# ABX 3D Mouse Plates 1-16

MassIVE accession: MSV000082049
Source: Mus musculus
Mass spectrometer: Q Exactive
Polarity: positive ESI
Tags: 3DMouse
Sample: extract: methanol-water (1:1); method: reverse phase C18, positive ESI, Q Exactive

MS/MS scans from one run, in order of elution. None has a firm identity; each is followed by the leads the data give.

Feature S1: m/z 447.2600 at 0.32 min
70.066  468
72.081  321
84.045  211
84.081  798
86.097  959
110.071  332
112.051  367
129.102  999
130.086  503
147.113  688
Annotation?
Tentative composition C23H35N4O5+. The call may need more than this one scan.
Peak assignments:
  m/z 147.113 C6H15N2O2+
  m/z 130.086 C6H12NO2+
  m/z 129.102 C6H13N2O+
  m/z 112.051 C4H6N3O+
  m/z 110.071 C5H8N3+
  m/z 86.097 C5H12N+
  m/z 84.081 C5H10N+
  m/z 84.045 C4H6NO+
  m/z 72.081 C4H10N+
  m/z 70.066 C4H8N+

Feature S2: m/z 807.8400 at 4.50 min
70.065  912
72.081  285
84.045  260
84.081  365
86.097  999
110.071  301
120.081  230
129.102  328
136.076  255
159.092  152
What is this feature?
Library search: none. No confident formula. Small ions: 159.092 C10H11N2+, 136.076 C8H10NO+, 129.102 C6H13N2O+, 120.081 C8H10N+, 110.071 C5H8N3+, 86.097 C5H12N+, 84.081 C5H10N+, 84.045 C4H6NO+, 72.081 C4H10N+, 70.065 C4H8N+. Often a marker: 159.092 (tryptophan immonium), 136.076 (tyrosine immonium), 120.081 (phenylalanine immonium); isomers are possible.

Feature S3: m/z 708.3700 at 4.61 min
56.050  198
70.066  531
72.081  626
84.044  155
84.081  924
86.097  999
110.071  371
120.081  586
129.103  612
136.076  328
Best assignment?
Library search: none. Formula candidates: C35H54N3O12+, score 0.16. Small ions: 136.076 C8H10NO+, 129.103 C6H13N2O+, 120.081 C8H10N+, 110.071 C5H8N3+, 86.097 C5H12N+, 84.081 C5H10N+, 84.044 C4H6NO+, 72.081 C4H10N+, 70.066 C4H8N+, 56.050 C3H6N+. Often a marker: 136.076 (tyrosine immonium), 120.081 (phenylalanine immonium), 110.071 (histidine immonium); isomers are possible.

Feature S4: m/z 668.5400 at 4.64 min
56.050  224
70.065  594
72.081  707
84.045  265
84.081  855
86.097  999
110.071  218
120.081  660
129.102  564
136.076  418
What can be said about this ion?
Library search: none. No confident formula. Small ions: 136.076 C8H10NO+, 129.102 C6H13N2O+, 120.081 C8H10N+, 110.071 C5H8N3+, 86.097 C5H12N+, 84.081 C5H10N+, 84.045 C4H6NO+, 72.081 C4H10N+, 70.065 C4H8N+, 56.050 C3H6N+. Often a marker: 136.076 (tyrosine immonium), 120.081 (phenylalanine immonium), 110.071 (histidine immonium); isomers are possible.

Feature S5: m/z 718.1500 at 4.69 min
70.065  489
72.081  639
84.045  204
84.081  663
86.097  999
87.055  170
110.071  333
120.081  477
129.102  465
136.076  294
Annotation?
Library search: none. No confident formula. Small ions: 136.076 C8H10NO+, 129.102 C6H13N2O+, 120.081 C8H10N+, 110.071 C5H8N3+, 87.055 C3H7N2O+, 86.097 C5H12N+, 84.081 C5H10N+, 84.045 C4H6NO+, 72.081 C4H10N+, 70.065 C4H8N+. Often a marker: 136.076 (tyrosine immonium), 120.081 (phenylalanine immonium), 110.071 (histidine immonium); isomers are possible.

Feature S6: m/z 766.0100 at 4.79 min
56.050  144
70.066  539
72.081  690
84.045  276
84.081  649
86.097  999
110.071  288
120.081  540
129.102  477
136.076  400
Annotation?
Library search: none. No confident formula. Small ions: 136.076 C8H10NO+, 129.102 C6H13N2O+, 120.081 C8H10N+, 110.071 C5H8N3+, 86.097 C5H12N+, 84.081 C5H10N+, 84.045 C4H6NO+, 72.081 C4H10N+, 70.066 C4H8N+, 56.050 C3H6N+. Often a marker: 136.076 (tyrosine immonium), 120.081 (phenylalanine immonium), 110.071 (histidine immonium); isomers are possible.

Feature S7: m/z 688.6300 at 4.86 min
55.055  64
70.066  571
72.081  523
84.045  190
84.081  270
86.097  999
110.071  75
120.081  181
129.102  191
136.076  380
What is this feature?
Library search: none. No confident formula. Small ions: 136.076 C8H10NO+, 129.102 C6H13N2O+, 120.081 C8H10N+, 110.071 C5H8N3+, 86.097 C5H12N+, 84.081 C5H10N+, 84.045 C4H6NO+, 72.081 C4H10N+, 70.066 C4H8N+, 55.055 C4H7+. Often a marker: 136.076 (tyrosine immonium), 120.081 (phenylalanine immonium), 86.097 (leucine or isoleucine immonium); isomers are possible.

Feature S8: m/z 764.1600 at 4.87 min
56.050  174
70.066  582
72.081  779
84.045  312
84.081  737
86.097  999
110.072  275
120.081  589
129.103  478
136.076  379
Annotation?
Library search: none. No confident formula. Small ions: 136.076 C8H10NO+, 129.103 C6H13N2O+, 120.081 C8H10N+, 110.072 C5H8N3+, 86.097 C5H12N+, 84.081 C5H10N+, 84.045 C4H6NO+, 72.081 C4H10N+, 70.066 C4H8N+, 56.050 C3H6N+. Often a marker: 136.076 (tyrosine immonium), 120.081 (phenylalanine immonium), 110.072 (histidine immonium); isomers are possible.

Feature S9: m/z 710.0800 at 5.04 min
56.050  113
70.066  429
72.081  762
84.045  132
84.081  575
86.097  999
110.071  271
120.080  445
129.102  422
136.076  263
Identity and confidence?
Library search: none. No confident formula. Small ions: 136.076 C8H10NO+, 129.102 C6H13N2O+, 120.080 C8H10N+, 110.071 C5H8N3+, 86.097 C5H12N+, 84.081 C5H10N+, 84.045 C4H6NO+, 72.081 C4H10N+, 70.066 C4H8N+, 56.050 C3H6N+. Often a marker: 136.076 (tyrosine immonium), 120.080 (phenylalanine immonium), 110.071 (histidine immonium); isomers are possible.

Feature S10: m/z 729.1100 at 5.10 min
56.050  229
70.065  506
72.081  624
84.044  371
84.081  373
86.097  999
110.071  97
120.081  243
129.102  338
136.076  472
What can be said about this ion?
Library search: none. Formula candidates: C18H30N6O23P+, score 0.20; C24H29N2O24+, score 0.19. Small ions: 136.076 C8H10NO+, 129.102 C6H13N2O+, 120.081 C8H10N+, 110.071 C5H8N3+, 86.097 C5H12N+, 84.081 C5H10N+, 84.044 C4H6NO+, 72.081 C4H10N+, 70.065 C4H8N+, 56.050 C3H6N+. Often a marker: 136.076 (tyrosine immonium), 120.081 (phenylalanine immonium), 86.097 (leucine or isoleucine immonium); isomers are possible.

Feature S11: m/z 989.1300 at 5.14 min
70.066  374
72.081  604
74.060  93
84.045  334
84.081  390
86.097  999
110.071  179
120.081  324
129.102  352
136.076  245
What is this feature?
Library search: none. No confident formula. Small ions: 136.076 C8H10NO+, 129.102 C6H13N2O+, 120.081 C8H10N+, 110.071 C5H8N3+, 86.097 C5H12N+, 84.081 C5H10N+, 84.045 C4H6NO+, 74.060 C3H8NO+, 72.081 C4H10N+, 70.066 C4H8N+. Often a marker: 136.076 (tyrosine immonium), 120.081 (phenylalanine immonium), 110.071 (histidine immonium); isomers are possible.

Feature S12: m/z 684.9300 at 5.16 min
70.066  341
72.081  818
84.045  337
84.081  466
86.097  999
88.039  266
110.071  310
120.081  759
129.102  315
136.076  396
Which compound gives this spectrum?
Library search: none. No confident formula. Small ions: 136.076 C8H10NO+, 129.102 C6H13N2O+, 120.081 C8H10N+, 110.071 C5H8N3+, 88.039 C3H6NO2+, 86.097 C5H12N+, 84.081 C5H10N+, 84.045 C4H6NO+, 72.081 C4H10N+, 70.066 C4H8N+. Often a marker: 136.076 (tyrosine immonium), 120.081 (phenylalanine immonium), 110.071 (histidine immonium); isomers are possible.

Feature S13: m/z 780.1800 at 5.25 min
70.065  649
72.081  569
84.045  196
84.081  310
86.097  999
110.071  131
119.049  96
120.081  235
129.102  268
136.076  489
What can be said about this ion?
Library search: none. No confident formula. Small ions: 136.076 C8H10NO+, 129.102 C6H13N2O+, 120.081 C8H10N+, 110.071 C5H8N3+, 86.097 C5H12N+, 84.081 C5H10N+, 84.045 C4H6NO+, 72.081 C4H10N+, 70.065 C4H8N+. Often a marker: 136.076 (tyrosine immonium), 120.081 (phenylalanine immonium), 86.097 (leucine or isoleucine immonium); isomers are possible.

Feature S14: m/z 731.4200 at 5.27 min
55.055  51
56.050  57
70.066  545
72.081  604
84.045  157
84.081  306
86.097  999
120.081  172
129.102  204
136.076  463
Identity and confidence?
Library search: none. No confident formula. Small ions: 136.076 C8H10NO+, 129.102 C6H13N2O+, 120.081 C8H10N+, 86.097 C5H12N+, 84.081 C5H10N+, 84.045 C4H6NO+, 72.081 C4H10N+, 70.066 C4H8N+, 56.050 C3H6N+, 55.055 C4H7+. Often a marker: 136.076 (tyrosine immonium), 120.081 (phenylalanine immonium), 86.097 (leucine or isoleucine immonium); isomers are possible.

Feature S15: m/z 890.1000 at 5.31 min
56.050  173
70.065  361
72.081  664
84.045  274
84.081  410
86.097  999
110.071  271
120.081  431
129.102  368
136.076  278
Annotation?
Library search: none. No confident formula. Small ions: 136.076 C8H10NO+, 129.102 C6H13N2O+, 120.081 C8H10N+, 110.071 C5H8N3+, 86.097 C5H12N+, 84.081 C5H10N+, 84.045 C4H6NO+, 72.081 C4H10N+, 70.065 C4H8N+, 56.050 C3H6N+. Often a marker: 136.076 (tyrosine immonium), 120.081 (phenylalanine immonium), 110.071 (histidine immonium); isomers are possible.

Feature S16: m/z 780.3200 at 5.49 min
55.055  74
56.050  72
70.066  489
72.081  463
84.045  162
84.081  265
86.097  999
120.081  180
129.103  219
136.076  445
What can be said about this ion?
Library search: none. No confident formula. Small ions: 136.076 C8H10NO+, 129.103 C6H13N2O+, 120.081 C8H10N+, 86.097 C5H12N+, 84.081 C5H10N+, 84.045 C4H6NO+, 72.081 C4H10N+, 70.066 C4H8N+, 56.050 C3H6N+, 55.055 C4H7+. Often a marker: 136.076 (tyrosine immonium), 120.081 (phenylalanine immonium), 86.097 (leucine or isoleucine immonium); isomers are possible.

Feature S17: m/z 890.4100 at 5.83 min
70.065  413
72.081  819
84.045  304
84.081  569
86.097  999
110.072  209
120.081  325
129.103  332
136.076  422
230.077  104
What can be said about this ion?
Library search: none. No confident formula. Small ions: 136.076 C8H10NO+, 129.103 C6H13N2O+, 120.081 C8H10N+, 110.072 C5H8N3+, 86.097 C5H12N+, 84.081 C5H10N+, 84.045 C4H6NO+, 72.081 C4H10N+, 70.065 C4H8N+. Often a marker: 136.076 (tyrosine immonium), 120.081 (phenylalanine immonium), 110.072 (histidine immonium); isomers are possible.

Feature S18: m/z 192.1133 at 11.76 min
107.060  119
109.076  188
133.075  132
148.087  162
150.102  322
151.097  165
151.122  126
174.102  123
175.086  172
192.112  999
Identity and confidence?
Tentative composition C10H14N3O+.
Peak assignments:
  m/z 192.112 C10H14N3O+ precursor
  m/z 175.086 C10H11N2O+ (NH3 lost)
  m/z 174.102 C10H12N3+ (H2O lost)
  m/z 150.102 C8H12N3+ (C2H2O lost)
  m/z 148.087 C8H10N3+ (C2H4O lost)
  m/z 133.075 C8H9N2+ (C2H5NO lost)
  m/z 109.076 C6H9N2+ (C4H5NO lost)
  m/z 107.060 C6H7N2+ (C4H7NO lost)
